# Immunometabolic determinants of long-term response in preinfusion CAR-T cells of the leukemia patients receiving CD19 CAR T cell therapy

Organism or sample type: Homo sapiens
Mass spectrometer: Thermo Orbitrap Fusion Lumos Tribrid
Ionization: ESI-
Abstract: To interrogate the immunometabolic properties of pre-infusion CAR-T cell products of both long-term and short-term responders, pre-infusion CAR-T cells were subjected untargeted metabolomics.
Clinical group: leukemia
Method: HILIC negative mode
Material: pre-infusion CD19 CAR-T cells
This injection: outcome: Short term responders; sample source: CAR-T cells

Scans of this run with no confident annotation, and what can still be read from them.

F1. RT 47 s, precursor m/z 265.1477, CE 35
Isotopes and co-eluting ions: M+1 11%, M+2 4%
top, over 70%: 96.9597 [HO4S- loss of C12H24], 265.1474 [precursor]
low, up to 10%: 79.9571
-> [M-H]- of C12H26O4S; probably Dodecyl sulfate, CCCCCCCCCCCCOS(=O)(=O)O or a near isomer. Estimated probability 0.82.
Ranked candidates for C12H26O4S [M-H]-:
Dodecyl sulfate, CCCCCCCCCCCCOS(=O)(=O)O, p=0.46
not listed, p=0.54

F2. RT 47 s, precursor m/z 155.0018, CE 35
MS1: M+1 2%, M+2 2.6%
top, over 70%: 59.0135 [C2H3O2- loss of CH4O3S]
-> Ion formula probably C3H7O5S-. The call may need more than this one scan. Estimated probability 0.84.
Ranked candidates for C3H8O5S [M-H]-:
LLQ, O=S(=O)(O)CC(O)CO, p=0.45
2,2-dihydroxypropane-1-sulfonic acid, CC(O)(O)CS(=O)(=O)O, p=0.03
not listed, p=0.52

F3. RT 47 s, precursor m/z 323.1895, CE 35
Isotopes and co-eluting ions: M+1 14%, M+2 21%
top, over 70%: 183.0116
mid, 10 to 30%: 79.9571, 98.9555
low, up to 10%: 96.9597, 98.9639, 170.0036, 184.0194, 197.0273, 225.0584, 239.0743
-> Composition C15H31O5S-; not identified further. A better scan would help confirm this. Much of the strong signal is not assigned to this ion.

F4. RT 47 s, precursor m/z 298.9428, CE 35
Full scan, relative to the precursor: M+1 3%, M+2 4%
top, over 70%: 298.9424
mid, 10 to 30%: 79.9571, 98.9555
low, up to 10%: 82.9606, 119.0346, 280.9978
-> Reads as inorganic or metal-containing ion. Estimated probability 0.80.

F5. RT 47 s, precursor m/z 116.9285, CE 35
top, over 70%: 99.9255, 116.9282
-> Reads as inorganic or metal-containing ion. A better scan would help confirm this. Estimated probability 0.78.

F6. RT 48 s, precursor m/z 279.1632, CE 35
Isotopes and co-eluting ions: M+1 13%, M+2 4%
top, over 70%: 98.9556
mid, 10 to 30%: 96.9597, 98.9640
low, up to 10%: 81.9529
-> Reads as inorganic or metal-containing ion. Estimated probability 0.80.

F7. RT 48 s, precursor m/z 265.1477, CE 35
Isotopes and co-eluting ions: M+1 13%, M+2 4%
top, over 70%: 96.9597 [HO4S- loss of C12H24]
low, up to 10%: 97.9591
-> Ion C12H25O4S-, likely [M-H]- of C12H26O4S; structure open. Likely class: Organic sulfuric acids and derivatives. Estimated probability 0.83.
Ranked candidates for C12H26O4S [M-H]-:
Dodecyl sulfate, CCCCCCCCCCCCOS(=O)(=O)O, p=0.30
not listed, p=0.70

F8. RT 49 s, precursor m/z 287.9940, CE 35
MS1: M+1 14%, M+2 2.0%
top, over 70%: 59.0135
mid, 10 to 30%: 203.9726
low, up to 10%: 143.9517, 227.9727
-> Fragments with one fitting formula: 59.0135 C2H3O2-. Ranked ion formulas (unconfirmed): C8H6N3O7S-, score 0.10; C8H8N3O5P2-, score 0.08.

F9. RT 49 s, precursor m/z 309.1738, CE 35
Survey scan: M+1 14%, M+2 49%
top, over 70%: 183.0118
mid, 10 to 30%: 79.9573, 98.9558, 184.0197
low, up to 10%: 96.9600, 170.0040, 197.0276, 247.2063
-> Ion formula probably C14H29O5S-. Much of the strong signal is not assigned to this ion.

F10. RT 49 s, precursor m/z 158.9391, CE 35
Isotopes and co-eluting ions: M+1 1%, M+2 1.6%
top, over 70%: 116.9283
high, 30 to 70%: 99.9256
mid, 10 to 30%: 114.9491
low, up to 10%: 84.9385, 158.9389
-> Reads as inorganic or metal-containing ion. Estimated probability 0.80.

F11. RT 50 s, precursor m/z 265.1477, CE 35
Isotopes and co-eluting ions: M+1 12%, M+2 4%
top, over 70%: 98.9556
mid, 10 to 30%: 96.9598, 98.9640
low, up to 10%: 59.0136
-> Reads as inorganic or metal-containing ion. Estimated probability 0.80.

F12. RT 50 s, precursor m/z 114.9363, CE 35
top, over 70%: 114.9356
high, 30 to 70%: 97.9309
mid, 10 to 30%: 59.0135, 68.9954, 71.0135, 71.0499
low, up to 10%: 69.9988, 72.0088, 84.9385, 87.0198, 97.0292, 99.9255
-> Unassigned. The spectrum may be mixed.

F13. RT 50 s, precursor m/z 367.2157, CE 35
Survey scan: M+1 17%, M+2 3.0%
top, over 70%: 96.9597 [HO4S-]
mid, 10 to 30%: 79.9570
low, up to 10%: 97.9591, 122.9754 [C2H3O4S-]
-> [M-H]- of C17H36O6S; a weak lead is 2-(2-tridecoxyethoxy)ethyl hydrogen sulfate, CCCCCCCCCCCCCOCCOCCOS(=O)(=O)O or something close to it. Likely class: Organic sulfuric acids and derivatives. Estimated probability 0.57.
Ranked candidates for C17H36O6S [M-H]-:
2-(2-tridecoxyethoxy)ethyl hydrogen sulfate, CCCCCCCCCCCCCOCCOCCOS(=O)(=O)O, p=0.57
not listed, p=0.43

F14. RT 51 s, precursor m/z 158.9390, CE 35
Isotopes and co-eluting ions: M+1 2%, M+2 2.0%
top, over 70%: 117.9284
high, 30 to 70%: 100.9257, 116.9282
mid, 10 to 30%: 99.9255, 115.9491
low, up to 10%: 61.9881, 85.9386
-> Reads as inorganic or metal-containing ion. Estimated probability 0.80.

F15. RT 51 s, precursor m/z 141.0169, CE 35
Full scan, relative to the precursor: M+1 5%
top, over 70%: 59.0136 [C2H3O2- loss of C2H3NaO2]
-> Ion C4H6NaO4-, likely [M+Na-2H]- of C4H8O4; structure open. Another ion of the same compound would help confirm this. Estimated probability 0.83.

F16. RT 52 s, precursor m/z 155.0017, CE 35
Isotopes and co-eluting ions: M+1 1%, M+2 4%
top, over 70%: 59.0135 [C2H3O2- loss of CH4O3S]
-> Ion formula probably C3H7O5S-. The call may need more than this one scan. Estimated probability 0.84.
Ranked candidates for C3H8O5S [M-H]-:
LLQ, O=S(=O)(O)CC(O)CO, p=0.45
2,2-dihydroxypropane-1-sulfonic acid, CC(O)(O)CS(=O)(=O)O, p=0.03
not listed, p=0.52

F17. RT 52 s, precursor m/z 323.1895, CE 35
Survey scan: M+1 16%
top, over 70%: 323.1891 [precursor]
high, 30 to 70%: 96.9597 [HO4S-]
low, up to 10%: 79.9570, 95.9519, 122.9753 [C2H3O4S-]
-> [M-H]- of C15H32O5S; probably 2-tridecoxyethyl hydrogen sulfate, CCCCCCCCCCCCCOCCOS(=O)(=O)O or a near isomer. Likely class: Organic sulfuric acids and derivatives. Estimated probability 0.70.
Ranked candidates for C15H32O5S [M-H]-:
2-tridecoxyethyl hydrogen sulfate, CCCCCCCCCCCCCOCCOS(=O)(=O)O, p=0.70
not listed, p=0.30

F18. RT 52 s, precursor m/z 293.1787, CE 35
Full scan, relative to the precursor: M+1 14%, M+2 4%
top, over 70%: 96.9597 [HO4S- loss of C14H28], 293.1782 [precursor]
mid, 10 to 30%: 221.1538 [C14H21O2- loss of H8O2S]
low, up to 10%: 220.1461, 236.1048
-> [M-H]- of C14H30O4S; a weak lead is Myristyl sulfate, CCCCCCCCCCCCCCOS(=O)(=O)O or something close to it. Likely class: Organic sulfuric acids and derivatives. Estimated probability 0.51.
Ranked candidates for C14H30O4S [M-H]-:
Myristyl sulfate, CCCCCCCCCCCCCCOS(=O)(=O)O, p=0.51
sodium-tetradecyl-sulfate, CCCCC(CC)CCC(CC(C)C)OS(=O)(=O)O, p=0.11
not listed, p=0.38

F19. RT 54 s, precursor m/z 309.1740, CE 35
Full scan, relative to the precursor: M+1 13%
top, over 70%: 309.1734 [precursor]
high, 30 to 70%: 96.9597 [HO4S-]
low, up to 10%: 79.9570, 95.9519, 122.9754 [C2H3O4S- loss of C12H26O]
-> [M-H]- of C14H30O5S; a weak lead is C12-ae1s (tentative), CCCCCCCCCCCCOCCOS(=O)(=O)O or something close to it. Estimated probability 0.68.
Ranked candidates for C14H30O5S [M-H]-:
C12-ae1s (tentative), CCCCCCCCCCCCOCCOS(=O)(=O)O, p=0.68
not listed, p=0.32

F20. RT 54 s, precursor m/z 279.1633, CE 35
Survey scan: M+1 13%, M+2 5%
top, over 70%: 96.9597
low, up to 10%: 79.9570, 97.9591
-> Reads as calcium adduct ion (CaC15H27O2-). Estimated probability 0.83.

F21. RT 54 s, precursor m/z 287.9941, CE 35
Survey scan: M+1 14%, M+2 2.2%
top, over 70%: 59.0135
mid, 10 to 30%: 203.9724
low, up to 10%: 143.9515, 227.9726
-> Fragments with one fitting formula: 59.0135 C2H3O2-. Ranked ion formulas (unconfirmed): C8H8N3O5P2-, score 0.12.

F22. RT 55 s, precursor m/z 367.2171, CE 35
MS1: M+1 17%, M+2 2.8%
top, over 70%: 367.2148 [precursor]
high, 30 to 70%: 96.9597 [HO4S-]
low, up to 10%: 79.9570, 122.9753 [C2H3O4S-]
-> [M-H]- of C17H36O6S; a weak lead is 2-(2-tridecoxyethoxy)ethyl hydrogen sulfate, CCCCCCCCCCCCCOCCOCCOS(=O)(=O)O or something close to it. Likely class: Organic sulfuric acids and derivatives. Estimated probability 0.57.
Ranked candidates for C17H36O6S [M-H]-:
2-(2-tridecoxyethoxy)ethyl hydrogen sulfate, CCCCCCCCCCCCCOCCOCCOS(=O)(=O)O, p=0.57
not listed, p=0.43

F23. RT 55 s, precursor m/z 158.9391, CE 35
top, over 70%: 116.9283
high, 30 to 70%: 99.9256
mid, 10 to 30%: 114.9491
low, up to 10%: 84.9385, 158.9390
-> Reads as inorganic or metal-containing ion. Estimated probability 0.80.

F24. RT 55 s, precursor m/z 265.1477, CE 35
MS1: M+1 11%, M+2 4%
top, over 70%: 96.9597 [HO4S- loss of C12H24]
low, up to 10%: 97.9591
-> Ion C12H25O4S-, likely [M-H]- of C12H26O4S; structure open. Estimated probability 0.78.
Ranked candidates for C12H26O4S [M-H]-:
Dodecyl sulfate, CCCCCCCCCCCCOS(=O)(=O)O, p=0.10
CCCCCCCCC(C)(C)COS(=O)(=O)O (in silico), p=0.07
not listed, p=0.83

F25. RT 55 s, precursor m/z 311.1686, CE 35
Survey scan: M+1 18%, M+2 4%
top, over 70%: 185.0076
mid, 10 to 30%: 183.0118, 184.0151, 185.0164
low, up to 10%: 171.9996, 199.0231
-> Composition C17H27O3S-; not identified further. A better scan would help confirm this. Much of the strong signal is not assigned to this ion.
